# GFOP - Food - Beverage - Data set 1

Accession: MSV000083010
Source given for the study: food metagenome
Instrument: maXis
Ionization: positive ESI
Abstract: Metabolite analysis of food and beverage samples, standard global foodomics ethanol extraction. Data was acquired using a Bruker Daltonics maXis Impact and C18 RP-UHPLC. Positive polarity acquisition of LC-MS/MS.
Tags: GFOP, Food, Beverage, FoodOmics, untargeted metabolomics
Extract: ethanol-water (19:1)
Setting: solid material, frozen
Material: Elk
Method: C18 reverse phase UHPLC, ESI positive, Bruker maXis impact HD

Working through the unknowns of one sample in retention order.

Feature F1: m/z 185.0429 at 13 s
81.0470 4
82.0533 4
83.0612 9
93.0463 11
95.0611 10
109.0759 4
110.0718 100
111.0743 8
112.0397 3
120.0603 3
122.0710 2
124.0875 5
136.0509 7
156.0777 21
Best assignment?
Unknown.

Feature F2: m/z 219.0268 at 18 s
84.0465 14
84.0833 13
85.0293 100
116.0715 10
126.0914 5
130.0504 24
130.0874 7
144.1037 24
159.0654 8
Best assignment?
Fragments with one fitting formula: 130.0504 C5H8NO3+.

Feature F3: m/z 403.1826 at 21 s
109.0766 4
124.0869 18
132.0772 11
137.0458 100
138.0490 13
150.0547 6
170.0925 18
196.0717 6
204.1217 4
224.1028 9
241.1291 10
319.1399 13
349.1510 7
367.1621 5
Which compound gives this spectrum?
Ion C16H27N4O8+, likely [M+H]+ of C16H26N4O8; structure open. This scan alone may not settle the call.
Fragment ions: 109.0766 C6H9N2+ | 124.0869 C6H10N3+ | 132.0772 C4H10N3O2+ | 137.0458 C5H5N4O+ | 150.0547 C8H8NO2+ | 170.0925 C7H12N3O2+ | 196.0717 C8H10N3O3+ | 224.1028 C10H14N3O3+ | 241.1291 C9H21O7+ | 349.1510 C16H21N4O5+ | 367.1621 C16H23N4O6+
Candidates for C16H26N4O8 [M+H]+, with the chance of each: Cn1cncc1CC(NC(=O)CCNCC(=O)C(O)C(O)C(O)CO)C(=O)O (in silico) (0.19) | other (0.81)

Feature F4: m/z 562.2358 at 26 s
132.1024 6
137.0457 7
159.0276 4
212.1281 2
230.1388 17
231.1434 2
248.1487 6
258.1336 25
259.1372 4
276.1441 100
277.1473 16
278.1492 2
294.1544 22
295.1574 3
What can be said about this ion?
Tentative composition C21H40NO16+. This scan alone may not settle the call.
Fragment ions: 132.1024 C6H14NO2+ | 137.0457 C4H9O5+ | 230.1388 C11H20NO4+ | 258.1336 C12H20NO5+ | 276.1441 C12H22NO6+ | 294.1544 C12H24NO7+

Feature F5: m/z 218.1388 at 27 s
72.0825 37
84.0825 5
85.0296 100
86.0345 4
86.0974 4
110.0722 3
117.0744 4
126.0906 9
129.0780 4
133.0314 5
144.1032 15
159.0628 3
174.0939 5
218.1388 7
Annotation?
Ion formula C10H20NO4+; adduct and structure open.

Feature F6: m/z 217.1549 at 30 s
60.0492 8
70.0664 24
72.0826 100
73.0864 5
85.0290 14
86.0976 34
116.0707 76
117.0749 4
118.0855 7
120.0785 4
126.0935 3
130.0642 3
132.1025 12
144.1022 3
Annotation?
Ion C10H21N2O3+, likely [M+H]+ of C10H20N2O3; structure open. Class: Carboxylic acids and derivatives. This scan alone may not settle the call.
Fragment ions: 85.0290 C4H5O2+ | 86.0976 C5H12N+ | 116.0707 C5H10NO2+ | 132.1025 C6H14NO2+

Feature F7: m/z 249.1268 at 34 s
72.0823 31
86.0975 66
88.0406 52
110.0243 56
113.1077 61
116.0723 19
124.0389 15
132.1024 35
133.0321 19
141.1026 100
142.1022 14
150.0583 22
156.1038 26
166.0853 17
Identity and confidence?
Fragments with one fitting formula: 141.1026 C7H13N2O+, 132.1024 C6H14NO2+, 113.1077 C6H13N2+.

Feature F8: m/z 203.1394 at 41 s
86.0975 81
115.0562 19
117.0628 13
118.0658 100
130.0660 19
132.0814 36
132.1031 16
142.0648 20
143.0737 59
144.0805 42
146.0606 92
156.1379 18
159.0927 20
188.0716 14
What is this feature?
[M+H]+ of C9H18N2O3; a weak lead is Ala-Leu, CC(C)CC(NC(=O)C(C)N)C(=O)O or something close to it. Much of the strong signal is not assigned to this ion.

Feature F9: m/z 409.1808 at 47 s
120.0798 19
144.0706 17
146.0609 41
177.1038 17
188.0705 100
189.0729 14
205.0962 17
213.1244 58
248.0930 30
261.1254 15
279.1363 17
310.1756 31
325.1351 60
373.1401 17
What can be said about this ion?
Ion C16H29N2O10+, likely [M+H]+ of C16H28N2O10; structure open. This scan alone may not settle the call.
Fragment ions: 146.0609 C9H8NO+ | 188.0705 C11H10NO2+ | 213.1244 C10H17N2O3+ | 248.0930 C13H14NO4+
Candidates for C16H28N2O10 [M+H]+, with the chance of each: N-(1-deoxyfructos-1-yl)-isoleucyl-aspartate, CCC(C)C(NCC1(O)OCC(O)C(O)C1O)C(=O)NC(CC(=O)O)C(=O)O (0.09) | CC(C)CC(NC(=O)C(CC(=O)O)NCC(=O)C(O)C(O)C(O)CO)C(=O)O (in silico) (0.06) | other (0.85)

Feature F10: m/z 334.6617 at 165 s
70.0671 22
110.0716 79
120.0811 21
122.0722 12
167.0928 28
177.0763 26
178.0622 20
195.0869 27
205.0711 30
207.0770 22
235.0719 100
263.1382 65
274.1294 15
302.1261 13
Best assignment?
Fragments with one fitting formula: 120.0811 C8H10N+, 110.0716 C5H8N3+.

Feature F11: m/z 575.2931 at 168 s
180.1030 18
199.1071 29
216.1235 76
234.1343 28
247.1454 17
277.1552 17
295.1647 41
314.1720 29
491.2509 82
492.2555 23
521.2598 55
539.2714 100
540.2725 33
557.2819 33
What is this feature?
Losses from the precursor: 2 H2O to 539.2714.

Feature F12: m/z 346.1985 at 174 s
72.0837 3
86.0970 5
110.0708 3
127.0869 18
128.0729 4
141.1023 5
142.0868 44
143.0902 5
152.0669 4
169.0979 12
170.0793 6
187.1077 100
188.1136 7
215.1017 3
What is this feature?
[M+H]+ of C15H27N3O6; a weak lead is Asp-Val-Leu, CC(C)CC(NC(=O)C(NC(=O)C(N)CC(=O)O)C(C)C)C(=O)O or something close to it.
Fragment ions: 86.0970 C5H12N+ | 127.0869 C6H11N2O+ | 141.1023 C7H13N2O+ | 142.0868 C7H12NO2+ | 152.0669 C3H10N3O4+ | 169.0979 C8H13N2O2+ | 187.1077 C8H15N2O3+
Candidates for C15H27N3O6 [M+H]+, with the chance of each: Asp-Val-Leu, CC(C)CC(NC(=O)C(NC(=O)C(N)CC(=O)O)C(C)C)C(=O)O (0.18) | Asp-Val-Ile, CCC(C)C(NC(=O)C(NC(=O)C(N)CC(=O)O)C(C)C)C(=O)O (0.08) | other (0.74)

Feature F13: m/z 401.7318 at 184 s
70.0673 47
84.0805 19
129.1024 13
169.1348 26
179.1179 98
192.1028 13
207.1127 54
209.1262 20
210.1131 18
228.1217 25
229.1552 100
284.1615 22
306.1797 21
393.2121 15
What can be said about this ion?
Fragments with one fitting formula: 129.1024 C6H13N2O+, 84.0805 C5H10N+.

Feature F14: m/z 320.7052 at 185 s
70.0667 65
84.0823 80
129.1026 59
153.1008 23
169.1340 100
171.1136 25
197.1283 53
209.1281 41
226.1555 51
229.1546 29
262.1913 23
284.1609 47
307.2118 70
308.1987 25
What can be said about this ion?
Unknown.

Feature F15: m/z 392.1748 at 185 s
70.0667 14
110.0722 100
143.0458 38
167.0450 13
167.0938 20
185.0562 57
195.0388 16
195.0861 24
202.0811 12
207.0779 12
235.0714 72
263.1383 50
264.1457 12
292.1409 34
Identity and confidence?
Fragments with one fitting formula: 167.0450 C7H7N2O3+, 143.0458 C5H7N2O3+.

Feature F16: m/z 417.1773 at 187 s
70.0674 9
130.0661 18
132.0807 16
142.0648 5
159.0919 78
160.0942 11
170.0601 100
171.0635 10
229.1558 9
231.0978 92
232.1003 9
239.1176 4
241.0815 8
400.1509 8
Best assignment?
[M+H]+ of C20H24N4O6; probably NC(Cc1c[nH]c2ccccc12)C(=O)N1CCCC1C(=O)NC(CC(=O)O)C(=O)O or a near isomer. Class: Carboxylic acids and derivatives.
Fragment ions: 130.0661 C9H8N+ | 132.0807 C9H10N+ | 142.0648 C10H8N+ | 159.0919 C10H11N2+ | 170.0601 C11H8NO+ | 231.0978 C9H15N2O5+ | 400.1509 C20H22N3O6+
Candidates for C20H24N4O6 [M+H]+, with the chance of each: NC(Cc1c[nH]c2ccccc12)C(=O)N1CCCC1C(=O)NC(CC(=O)O)C(=O)O (0.73) | other (0.27)

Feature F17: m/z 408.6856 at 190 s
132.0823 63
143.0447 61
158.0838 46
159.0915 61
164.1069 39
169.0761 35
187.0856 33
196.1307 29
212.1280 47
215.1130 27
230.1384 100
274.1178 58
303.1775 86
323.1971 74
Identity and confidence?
Fragments with one fitting formula: 159.0915 C10H11N2+.

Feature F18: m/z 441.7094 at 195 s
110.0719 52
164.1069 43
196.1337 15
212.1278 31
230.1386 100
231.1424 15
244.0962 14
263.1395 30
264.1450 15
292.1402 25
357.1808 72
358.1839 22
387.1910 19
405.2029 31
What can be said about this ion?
Fragments with one fitting formula: 110.0719 C5H8N3+.

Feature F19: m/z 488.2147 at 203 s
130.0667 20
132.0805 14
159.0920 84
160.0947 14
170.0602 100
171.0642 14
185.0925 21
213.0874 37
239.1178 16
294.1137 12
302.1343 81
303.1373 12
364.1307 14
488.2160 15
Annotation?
Tentative composition C26H31N3NaO5+. Another ion of the same compound would help confirm this.
Fragment ions: 132.0805 C9H10N+ | 159.0920 C10H11N2+ | 170.0602 C11H8NO+ | 185.0925 C8H13N2O3+ | 213.0874 C9H13N2O4+ | 239.1178 C15H15N2O+ | 294.1137 C18H16NO3+ | 488.2160 precursor

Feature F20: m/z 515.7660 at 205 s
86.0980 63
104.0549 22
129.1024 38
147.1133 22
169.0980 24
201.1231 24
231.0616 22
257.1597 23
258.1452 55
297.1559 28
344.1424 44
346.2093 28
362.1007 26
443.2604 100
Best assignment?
Fragments with one fitting formula: 169.0980 C8H13N2O2+, 147.1133 C6H15N2O2+, 129.1024 C6H13N2O+.

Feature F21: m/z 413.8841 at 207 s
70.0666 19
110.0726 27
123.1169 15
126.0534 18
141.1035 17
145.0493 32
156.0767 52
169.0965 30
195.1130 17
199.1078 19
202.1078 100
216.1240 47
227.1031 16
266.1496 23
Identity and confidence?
Fragments with one fitting formula: 156.0767 C6H10N3O2+, 123.1169 C9H15+.

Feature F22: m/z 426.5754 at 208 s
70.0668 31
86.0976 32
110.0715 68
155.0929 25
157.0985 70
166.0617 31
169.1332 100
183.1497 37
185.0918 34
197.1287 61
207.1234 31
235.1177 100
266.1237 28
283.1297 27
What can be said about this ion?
Fragments with one fitting formula: 155.0929 C6H11N4O+, 110.0715 C5H8N3+.

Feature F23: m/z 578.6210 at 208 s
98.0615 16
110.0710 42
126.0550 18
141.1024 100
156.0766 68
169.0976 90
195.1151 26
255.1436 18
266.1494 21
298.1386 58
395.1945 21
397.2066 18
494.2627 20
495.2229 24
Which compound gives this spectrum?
Fragments with one fitting formula: 169.0976 C8H13N2O2+, 156.0766 C6H10N3O2+, 141.1024 C7H13N2O+, 126.0550 C6H8NO2+, 110.0710 C5H8N3+.

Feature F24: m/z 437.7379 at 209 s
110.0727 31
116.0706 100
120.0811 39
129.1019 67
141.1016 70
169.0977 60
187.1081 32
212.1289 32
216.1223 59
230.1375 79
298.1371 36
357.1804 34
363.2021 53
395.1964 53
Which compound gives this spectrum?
Fragments with one fitting formula: 169.0977 C8H13N2O2+, 120.0811 C8H10N+, 116.0706 C5H10NO2+.

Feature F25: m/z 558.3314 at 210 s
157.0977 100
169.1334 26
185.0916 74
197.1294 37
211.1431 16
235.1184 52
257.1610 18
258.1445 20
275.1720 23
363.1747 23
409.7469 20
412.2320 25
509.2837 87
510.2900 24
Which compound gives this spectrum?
Fragments with one fitting formula: 157.0977 C7H13N2O2+.

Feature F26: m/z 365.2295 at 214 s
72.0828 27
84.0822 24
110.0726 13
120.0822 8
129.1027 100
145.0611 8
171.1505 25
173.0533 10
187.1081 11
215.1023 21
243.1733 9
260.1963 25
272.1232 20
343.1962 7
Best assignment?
Fragments with one fitting formula: 145.0611 C5H9N2O3+, 129.1027 C6H13N2O+.

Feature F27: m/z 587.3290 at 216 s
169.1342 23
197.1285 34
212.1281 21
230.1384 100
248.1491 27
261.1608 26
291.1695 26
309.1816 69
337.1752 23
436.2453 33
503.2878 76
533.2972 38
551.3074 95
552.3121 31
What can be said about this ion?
Losses from the precursor: 2 H2O to 551.3074, 3 H2O to 533.2972. Fragments with one fitting formula: 169.1342 C9H17N2O+.

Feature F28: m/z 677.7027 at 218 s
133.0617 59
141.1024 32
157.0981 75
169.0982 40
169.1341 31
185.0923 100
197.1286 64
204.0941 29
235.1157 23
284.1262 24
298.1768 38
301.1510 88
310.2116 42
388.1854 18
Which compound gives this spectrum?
Fragments with one fitting formula: 169.1341 C9H17N2O+, 169.0982 C8H13N2O2+, 157.0981 C7H13N2O2+, 141.1024 C7H13N2O+.

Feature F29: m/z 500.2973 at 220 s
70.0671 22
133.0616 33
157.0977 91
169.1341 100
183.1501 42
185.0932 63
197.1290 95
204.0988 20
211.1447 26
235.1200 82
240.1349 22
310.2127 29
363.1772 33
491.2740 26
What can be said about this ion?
Fragments with one fitting formula: 169.1341 C9H17N2O+, 157.0977 C7H13N2O2+.
